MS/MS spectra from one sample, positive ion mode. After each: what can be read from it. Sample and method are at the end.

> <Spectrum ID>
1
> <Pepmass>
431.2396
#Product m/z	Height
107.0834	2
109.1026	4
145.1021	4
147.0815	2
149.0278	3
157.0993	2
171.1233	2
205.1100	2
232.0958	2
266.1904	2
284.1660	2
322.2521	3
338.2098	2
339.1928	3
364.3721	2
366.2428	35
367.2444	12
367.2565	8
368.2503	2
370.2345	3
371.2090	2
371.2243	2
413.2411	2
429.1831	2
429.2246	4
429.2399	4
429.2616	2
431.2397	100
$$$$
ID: Ion formula probably C23H36NaO6+. Eluted at 8.2 min.

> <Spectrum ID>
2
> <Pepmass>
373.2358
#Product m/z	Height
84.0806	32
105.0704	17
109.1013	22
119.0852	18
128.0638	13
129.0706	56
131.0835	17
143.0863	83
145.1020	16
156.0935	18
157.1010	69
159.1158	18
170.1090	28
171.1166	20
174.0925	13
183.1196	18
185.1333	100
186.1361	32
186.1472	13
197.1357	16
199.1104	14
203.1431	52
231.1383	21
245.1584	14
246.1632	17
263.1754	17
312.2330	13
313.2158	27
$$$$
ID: Precursor loses C2H4O2 to 313.2158. By mass alone: 171.1166 C13H15+, 157.1010 C12H13+, 145.1020 C11H13+, 143.0863 C11H11+, 129.0706 C10H9+, 119.0852 C9H11+, 109.1013 C8H13+, 105.0704 C8H9+, 84.0806 C5H10N+. Eluted at 8.2 min.

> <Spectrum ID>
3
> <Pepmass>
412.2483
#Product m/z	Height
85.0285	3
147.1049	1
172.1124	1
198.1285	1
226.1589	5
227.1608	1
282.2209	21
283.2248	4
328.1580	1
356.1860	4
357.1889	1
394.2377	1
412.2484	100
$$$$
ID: Precursor loses C4H8 to 356.1860. By mass alone: 85.0285 C4H5O2+. Eluted at 8.3 min.

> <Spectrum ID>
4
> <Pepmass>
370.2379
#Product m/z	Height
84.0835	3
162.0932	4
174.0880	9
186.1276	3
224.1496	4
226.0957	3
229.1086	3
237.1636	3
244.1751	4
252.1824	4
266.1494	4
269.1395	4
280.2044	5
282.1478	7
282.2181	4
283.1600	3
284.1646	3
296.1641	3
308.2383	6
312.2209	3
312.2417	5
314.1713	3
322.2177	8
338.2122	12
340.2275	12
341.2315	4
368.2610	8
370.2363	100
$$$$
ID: Precursor loses CH2O to 340.2275, CH4O to 338.2122. Eluted at 8.3 min.

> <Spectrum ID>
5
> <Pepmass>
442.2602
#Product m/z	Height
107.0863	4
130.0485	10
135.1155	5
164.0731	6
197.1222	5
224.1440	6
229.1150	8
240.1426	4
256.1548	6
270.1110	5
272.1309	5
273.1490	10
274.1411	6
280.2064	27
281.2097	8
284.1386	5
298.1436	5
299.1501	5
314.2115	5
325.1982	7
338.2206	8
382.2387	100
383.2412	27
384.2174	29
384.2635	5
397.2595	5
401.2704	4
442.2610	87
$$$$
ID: Precursor loses C2H4O2 to 382.2387, C6H10O5 to 280.2064. Eluted at 8.3 min.

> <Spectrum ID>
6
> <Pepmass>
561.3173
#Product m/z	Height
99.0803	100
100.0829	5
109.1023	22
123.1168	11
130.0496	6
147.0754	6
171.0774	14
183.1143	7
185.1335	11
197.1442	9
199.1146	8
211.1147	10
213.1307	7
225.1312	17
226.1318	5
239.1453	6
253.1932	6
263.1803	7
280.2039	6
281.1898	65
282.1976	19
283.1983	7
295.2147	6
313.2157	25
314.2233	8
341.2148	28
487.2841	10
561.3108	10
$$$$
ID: By mass alone: 130.0496 C5H8NO3+, 123.1168 C9H15+. Eluted at 8.3 min.

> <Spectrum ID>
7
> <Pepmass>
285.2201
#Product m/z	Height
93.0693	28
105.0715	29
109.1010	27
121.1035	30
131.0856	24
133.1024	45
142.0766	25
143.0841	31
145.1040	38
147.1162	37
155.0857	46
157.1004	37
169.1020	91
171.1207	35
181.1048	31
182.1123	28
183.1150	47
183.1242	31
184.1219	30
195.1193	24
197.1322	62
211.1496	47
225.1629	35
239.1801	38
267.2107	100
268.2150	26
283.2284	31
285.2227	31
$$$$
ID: The ion is C20H29O+. Eluted at 8.4 min.

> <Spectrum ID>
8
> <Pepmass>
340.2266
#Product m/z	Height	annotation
205.1092	5	C12H15NO2+•
206.1136	1
210.1299	1
216.1023	1	C13H14NO2+
228.1034	1
229.1084	2	C14H15NO2+•
230.1178	6	C14H16NO2+
231.1235	2
240.1750	1
242.1171	1	C15H16NO2+ (loss of C7H14)
243.1259	1
244.1342	1
254.1183	2	C16H16NO2+ (loss of C6H14)
255.1263	1
256.1335	6	C16H18NO2+ (loss of C6H12)
257.1411	1
268.1338	2	C17H18NO2+ (loss of C5H12)
269.1394	2	C17H19NO2+•
270.1484	3	C17H20NO2+ (loss of C5H10)
271.1567	1
280.2049	1	C20H26N+ (loss of C2H4O2)
282.1481	2	C18H20NO2+ (loss of C4H10)
283.1540	1
284.1645	15	C18H22NO2+ (loss of C4H8)
285.1680	3
310.1794	1	C20H24NO2+ (loss of C2H6)
340.2268	100	C22H30NO2+ (precursor)
$$$$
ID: Ion formula probably C22H30NO2+. Confidence 0.63. Eluted at 8.4 min.

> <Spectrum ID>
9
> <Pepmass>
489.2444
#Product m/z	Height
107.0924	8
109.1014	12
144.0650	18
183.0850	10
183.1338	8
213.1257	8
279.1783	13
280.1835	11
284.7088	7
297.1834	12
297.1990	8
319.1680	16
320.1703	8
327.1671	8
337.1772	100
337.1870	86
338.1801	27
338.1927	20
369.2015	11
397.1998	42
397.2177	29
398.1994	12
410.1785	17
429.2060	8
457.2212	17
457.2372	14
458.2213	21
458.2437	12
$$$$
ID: By mass alone: 144.0650 C6H10NO3+, 109.1014 C8H13+. Eluted at 8.4 min.

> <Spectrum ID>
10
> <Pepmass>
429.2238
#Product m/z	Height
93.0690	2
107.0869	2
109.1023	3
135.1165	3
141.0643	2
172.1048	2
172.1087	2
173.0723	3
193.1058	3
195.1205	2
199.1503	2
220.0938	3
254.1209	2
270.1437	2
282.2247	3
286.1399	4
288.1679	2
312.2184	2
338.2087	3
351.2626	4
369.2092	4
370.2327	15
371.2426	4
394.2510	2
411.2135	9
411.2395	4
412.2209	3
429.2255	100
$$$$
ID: Ion formula probably C23H34NaO6+. Eluted at 8.5 min.

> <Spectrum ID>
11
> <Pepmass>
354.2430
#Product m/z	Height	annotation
146.0968	1	C10H12N+
198.1276	1	C14H16N+
210.1274	1	C15H16N+
212.1429	1	C15H18N+
219.1260	3	C13H17NO2+•
224.1422	1	C16H18N+
225.1514	1
226.1595	1	C16H20N+
242.1178	1	C15H16NO2+
243.1242	1
244.1336	3	C15H18NO2+
245.1391	2
256.1320	1	C16H18NO2+ (loss of C7H14)
268.1333	1	C17H18NO2+ (loss of C6H14)
270.1479	4	C17H20NO2+ (loss of C6H12)
271.1535	1
282.1503	1	C18H20NO2+ (loss of C5H12)
282.2207	2	C20H28N+ (loss of C3H4O2)
283.1565	1
284.1639	2	C18H22NO2+ (loss of C5H10)
285.1674	1
296.1641	1	C19H22NO2+ (loss of C4H10)
297.1715	1
298.1795	13	C19H24NO2+ (loss of C4H8)
299.1838	2
354.2426	100	C23H32NO2+ (precursor)
$$$$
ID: Ion formula probably C23H32NO2+. Confidence 0.84. Eluted at 8.5 min.

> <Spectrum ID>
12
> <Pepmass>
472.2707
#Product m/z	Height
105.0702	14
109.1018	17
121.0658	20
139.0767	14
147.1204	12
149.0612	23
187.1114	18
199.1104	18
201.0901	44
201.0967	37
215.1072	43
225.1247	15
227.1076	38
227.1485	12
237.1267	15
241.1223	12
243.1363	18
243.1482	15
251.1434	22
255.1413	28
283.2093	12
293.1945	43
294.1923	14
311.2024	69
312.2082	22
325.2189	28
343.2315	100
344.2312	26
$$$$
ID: By mass alone: 109.1018 C8H13+, 105.0702 C8H9+. Eluted at 8.5 min.

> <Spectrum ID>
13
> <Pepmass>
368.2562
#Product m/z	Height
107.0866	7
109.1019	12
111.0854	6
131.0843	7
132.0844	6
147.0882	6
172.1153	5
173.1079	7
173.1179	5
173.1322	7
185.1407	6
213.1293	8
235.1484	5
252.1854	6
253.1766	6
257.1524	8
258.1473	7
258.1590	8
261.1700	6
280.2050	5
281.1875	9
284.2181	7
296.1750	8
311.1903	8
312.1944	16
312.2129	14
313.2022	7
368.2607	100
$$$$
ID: Precursor loses C4H8 to 312.1944. By mass alone: 173.1322 C13H17+, 173.1179 C9H17O3+, 109.1019 C8H13+. Eluted at 8.5 min.

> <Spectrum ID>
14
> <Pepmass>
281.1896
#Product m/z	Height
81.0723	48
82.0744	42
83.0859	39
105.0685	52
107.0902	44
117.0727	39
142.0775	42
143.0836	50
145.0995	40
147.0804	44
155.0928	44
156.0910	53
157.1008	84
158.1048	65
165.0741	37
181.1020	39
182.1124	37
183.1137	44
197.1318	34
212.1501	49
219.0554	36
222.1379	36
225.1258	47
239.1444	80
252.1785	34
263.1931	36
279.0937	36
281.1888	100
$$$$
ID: Ion formula probably C20H25O+. Much of the strong signal is not assigned to this ion. Eluted at 8.6 min.

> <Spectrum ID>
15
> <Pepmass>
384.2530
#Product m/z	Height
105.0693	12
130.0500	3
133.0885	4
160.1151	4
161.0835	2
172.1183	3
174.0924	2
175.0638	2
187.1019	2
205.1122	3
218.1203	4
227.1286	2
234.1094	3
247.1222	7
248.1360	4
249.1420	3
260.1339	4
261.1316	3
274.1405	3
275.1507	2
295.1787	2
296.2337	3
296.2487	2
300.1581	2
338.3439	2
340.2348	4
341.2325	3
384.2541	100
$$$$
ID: Ion formula probably C24H34NO3+. Eluted at 8.7 min.

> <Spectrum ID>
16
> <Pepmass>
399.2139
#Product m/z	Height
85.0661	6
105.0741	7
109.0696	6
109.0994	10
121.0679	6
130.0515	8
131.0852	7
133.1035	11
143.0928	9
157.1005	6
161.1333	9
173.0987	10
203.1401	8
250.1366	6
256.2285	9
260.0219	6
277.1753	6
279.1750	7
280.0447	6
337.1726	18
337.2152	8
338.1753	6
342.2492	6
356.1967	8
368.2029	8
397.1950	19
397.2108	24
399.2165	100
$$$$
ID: Ion formula probably C22H32NaO5+. Eluted at 8.7 min.

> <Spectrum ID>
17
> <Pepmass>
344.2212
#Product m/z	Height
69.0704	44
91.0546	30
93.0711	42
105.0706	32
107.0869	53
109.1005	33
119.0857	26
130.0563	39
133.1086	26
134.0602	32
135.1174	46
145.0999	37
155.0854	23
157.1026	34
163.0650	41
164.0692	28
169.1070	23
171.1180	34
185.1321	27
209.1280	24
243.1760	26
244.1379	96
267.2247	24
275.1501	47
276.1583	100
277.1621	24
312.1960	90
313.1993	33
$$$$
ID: Ion formula probably C21H30NO3+. Eluted at 8.7 min.

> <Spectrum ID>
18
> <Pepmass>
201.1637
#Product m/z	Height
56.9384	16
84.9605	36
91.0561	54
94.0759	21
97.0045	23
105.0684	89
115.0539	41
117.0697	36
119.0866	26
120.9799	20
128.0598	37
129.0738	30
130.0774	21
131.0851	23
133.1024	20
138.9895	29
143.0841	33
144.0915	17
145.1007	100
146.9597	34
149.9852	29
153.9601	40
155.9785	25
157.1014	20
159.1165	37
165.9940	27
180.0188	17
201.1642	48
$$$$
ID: Precursor loses C3H6 to 159.1165, C4H8 to 145.1007, C5H8 to 133.1024. By mass alone: 159.1165 C12H15+, 157.1014 C12H13+, 145.1007 C11H13+, 131.0851 C10H11+, 117.0697 C9H9+, 115.0539 C9H7+. Eluted at 8.8 min.

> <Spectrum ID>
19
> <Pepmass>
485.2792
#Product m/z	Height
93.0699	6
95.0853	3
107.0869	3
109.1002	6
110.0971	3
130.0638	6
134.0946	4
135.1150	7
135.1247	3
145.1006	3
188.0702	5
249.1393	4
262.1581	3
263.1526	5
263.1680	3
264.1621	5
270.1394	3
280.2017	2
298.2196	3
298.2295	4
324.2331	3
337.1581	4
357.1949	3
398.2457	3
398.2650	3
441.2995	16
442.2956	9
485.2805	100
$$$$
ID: By mass alone: 145.1006 C11H13+, 110.0971 C7H12N+, 95.0853 C7H11+, 93.0699 C7H9+. Eluted at 8.8 min.

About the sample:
Species: Dictyotales
Instrument: UHPLC-ESI-MS qTof
Preparation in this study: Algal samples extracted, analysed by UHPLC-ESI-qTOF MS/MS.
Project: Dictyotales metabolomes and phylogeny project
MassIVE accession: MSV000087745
